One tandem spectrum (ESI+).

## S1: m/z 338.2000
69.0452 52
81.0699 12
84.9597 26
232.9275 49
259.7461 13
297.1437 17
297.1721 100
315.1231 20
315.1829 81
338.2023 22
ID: Fragments with one fitting formula: 81.0699 C6H9+, 69.0452 C3H5N2+. No formula scored well. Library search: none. It comes off at 347 s.

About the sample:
MS platform: Q Exactive
Study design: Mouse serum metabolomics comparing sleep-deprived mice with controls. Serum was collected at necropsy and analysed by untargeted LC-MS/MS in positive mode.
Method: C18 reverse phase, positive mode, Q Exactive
Run type: blank
Study: ONR Primary - plasma
